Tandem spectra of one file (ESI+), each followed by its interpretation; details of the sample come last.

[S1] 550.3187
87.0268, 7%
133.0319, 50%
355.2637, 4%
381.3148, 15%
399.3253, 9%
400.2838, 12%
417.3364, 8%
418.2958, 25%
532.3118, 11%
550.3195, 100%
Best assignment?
Formula candidates: C30H48NO6S+ (score 0.32, explains 78%). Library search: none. Observed at 5.3 min.

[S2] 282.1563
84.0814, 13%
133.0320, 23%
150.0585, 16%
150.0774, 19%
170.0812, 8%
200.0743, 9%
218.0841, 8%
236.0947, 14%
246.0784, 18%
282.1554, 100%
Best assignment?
Small ions: 150.0774 C6H8N5+, 84.0814 C5H10N+. No formula scored well. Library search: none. Observed at 0.3 min.

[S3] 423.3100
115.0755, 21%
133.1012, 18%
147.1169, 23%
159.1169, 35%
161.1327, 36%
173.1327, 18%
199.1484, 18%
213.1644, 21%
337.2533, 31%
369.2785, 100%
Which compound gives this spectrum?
Likely Cholic Acid, Methyl Ester, COC(=O)CCC(C)C1CCC2C3C(O)CC4CC(O)CCC4(C)C3CC(O)C12C or a close isomer (C25H42O5, [M+H]+). Class: Steroids and steroid derivatives. Observed at 5.3 min.
Peak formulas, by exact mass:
  115.0755 C6H11O2+
  133.1012 C10H13+
  147.1169 C11H15+
  159.1169 C12H15+
  161.1327 C12H17+
  173.1327 C13H17+
  199.1484 C15H19+
  213.1644 C16H21+
  337.2533 C24H33O+ loss of CH10O4
  369.2785 C25H37O2+ loss of 3 H2O

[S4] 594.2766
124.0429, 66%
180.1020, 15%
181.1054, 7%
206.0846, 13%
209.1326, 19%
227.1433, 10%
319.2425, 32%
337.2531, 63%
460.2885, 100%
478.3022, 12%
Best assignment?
No formula scored well. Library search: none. Observed at 5.0 min.

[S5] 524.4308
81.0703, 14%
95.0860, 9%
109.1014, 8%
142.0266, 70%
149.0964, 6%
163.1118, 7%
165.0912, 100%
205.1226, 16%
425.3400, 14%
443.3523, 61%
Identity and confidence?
Ion C31H58NO5+, likely [M+NH4]+ of C31H54O5; structure open. This scan alone may not settle the call. Observed at 6.7 min.
Peak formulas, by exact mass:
  81.0703 C6H9+
  95.0860 C7H11+
  109.1014 C8H13+
  142.0266 C6H6O4+•
  149.0964 C10H13O+
  163.1118 C11H15O+
  165.0912 C10H13O2+
  205.1226 C13H17O2+
  443.3523 C29H47O3+ loss of C2H11NO2

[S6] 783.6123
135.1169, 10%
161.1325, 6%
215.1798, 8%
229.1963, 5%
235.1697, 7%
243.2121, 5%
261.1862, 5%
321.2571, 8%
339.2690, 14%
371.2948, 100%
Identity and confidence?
Small ions: 161.1325 C12H17+. No formula scored well. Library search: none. Observed at 6.5 min.

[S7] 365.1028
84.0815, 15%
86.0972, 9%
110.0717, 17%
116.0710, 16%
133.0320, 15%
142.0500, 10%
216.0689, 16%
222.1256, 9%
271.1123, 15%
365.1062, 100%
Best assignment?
Small ions: 142.0500 C6H8NO3+, 116.0710 C5H10NO2+, 110.0717 C5H8N3+, 86.0972 C5H12N+, 84.0815 C5H10N+. Formula candidates: C14H17N6O4S+ (score 0.15, explains 77%). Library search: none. Observed at 0.4 min.

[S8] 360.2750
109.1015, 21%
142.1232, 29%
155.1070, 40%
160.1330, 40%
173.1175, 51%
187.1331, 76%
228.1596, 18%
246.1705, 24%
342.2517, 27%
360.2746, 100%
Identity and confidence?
Ion C19H38NO5+, likely [M+H]+ of C19H37NO5; structure open. Observed at 4.3 min.
Peak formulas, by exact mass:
  109.1015 C8H13+
  142.1232 C8H16NO+
  155.1070 C9H15O2+
  160.1330 C8H18NO2+
  173.1175 C9H17O3+
  187.1331 C10H19O3+
  228.1596 C12H22NO3+
  246.1705 C12H24NO4+
  360.2746 C19H38NO5+ precursor

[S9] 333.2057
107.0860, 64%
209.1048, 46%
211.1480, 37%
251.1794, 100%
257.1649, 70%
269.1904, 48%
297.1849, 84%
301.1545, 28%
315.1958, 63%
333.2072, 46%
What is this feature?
Ion C20H29O4+, likely [M+H]+ of C20H28O4; structure open. Observed at 4.1 min.
Peak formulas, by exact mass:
  107.0860 C8H11+
  211.1480 C16H19+
  251.1794 C19H23+ loss of CH6O4
  269.1904 C19H25O+ loss of CH2O2 + H2O
  297.1849 C20H25O2+ loss of 2 H2O
  315.1958 C20H27O3+ loss of H2O
  333.2072 C20H29O4+ precursor

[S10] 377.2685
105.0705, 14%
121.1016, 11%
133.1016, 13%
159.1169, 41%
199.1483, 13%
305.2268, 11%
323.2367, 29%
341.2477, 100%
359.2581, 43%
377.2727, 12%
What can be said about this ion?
[M+H-H2O]+ of C23H38O5; best candidate, uncertain: Norcholic acid, CC(CC(=O)O)C1CCC2C3C(O)CC4CC(O)CCC4(C)C3CC(O)C12C. Observed at 4.6 min.
Possible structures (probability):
  Norcholic acid, CC(CC(=O)O)C1CCC2C3C(O)CC4CC(O)CCC4(C)C3CC(O)C12C as [M+H-H2O]+ 0.57
  Noravicholic acid, CC(CC(=O)O)C1C(O)CC2C3C(O)CC4CC(O)CCC4(C)C3CCC21C as [M+H-H2O]+ 0.06
  CC(CC(=O)O)C1CCC2C3C=CC4CC(O)CCC4(C)C3CC(O)C12C as [M+H]+ 0.05
  Norhyocholic acid, CC(CC(=O)O)C1CCC2C3C(O)C(O)C4CC(O)CCC4(C)C3CCC12C as [M+H-H2O]+ 0.03
  something else 0.29
Peak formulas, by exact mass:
  105.0705 C8H9+
  133.1016 C10H13+
  159.1169 C12H15+
  199.1483 C15H19+
  305.2268 C23H29+ loss of H8O4
  323.2367 C23H31O+ loss of 3 H2O
  341.2477 C23H33O2+ loss of 2 H2O
  359.2581 C23H35O3+ loss of H2O
  377.2727 C23H37O4+ precursor

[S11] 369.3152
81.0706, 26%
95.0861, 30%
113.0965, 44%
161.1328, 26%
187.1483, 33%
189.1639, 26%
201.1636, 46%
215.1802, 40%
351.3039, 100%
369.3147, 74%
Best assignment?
The ion is C26H41O+. Class: Steroids and steroid derivatives. Observed at 7.3 min.
Possible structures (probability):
  CCC(=O)CCC(C)C1CCC2C3CC=C4CC(O)CCC4(C)C3CCC12C as [M+H-H2O]+ 0.13
  CCC(=O)CCC(C)C1CCC2C3CC(O)C4CC(O)CCC4(C)C3CCC12C as [M+H-2H2O]+ (in silico) 0.04
  CCC(=O)CCC(C)C1CCC2C3C(O)CC4CC(O)CCC4(C)C3CCC12C as [M+H-2H2O]+ (in silico) 0.03
  something else 0.80
Peak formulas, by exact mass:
  81.0706 C6H9+
  95.0861 C7H11+
  113.0965 C7H13O+
  161.1328 C12H17+
  187.1483 C14H19+
  189.1639 C14H21+
  201.1636 C15H21+
  215.1802 C16H23+
  369.3147 C26H41O+ precursor

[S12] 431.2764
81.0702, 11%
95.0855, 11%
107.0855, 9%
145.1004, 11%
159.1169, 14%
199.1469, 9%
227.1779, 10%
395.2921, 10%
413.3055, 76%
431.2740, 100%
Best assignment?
Small ions: 159.1169 C12H15+, 107.0855 C8H11+, 95.0855 C7H11+, 81.0702 C6H9+. No formula scored well. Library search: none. Observed at 5.3 min.

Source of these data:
Organism: Mus musculus
Acquired on: Q Exactive
Preparation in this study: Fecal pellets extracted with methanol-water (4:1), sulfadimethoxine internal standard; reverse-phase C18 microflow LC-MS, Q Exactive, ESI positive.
Extract: methanol-water (4:1)
Health: healthy
Time: day 68
Material: feces
Method: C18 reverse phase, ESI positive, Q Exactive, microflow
Treatment: normal diet (control)
Study: 09182020 Mouse diet study microflow
Tags: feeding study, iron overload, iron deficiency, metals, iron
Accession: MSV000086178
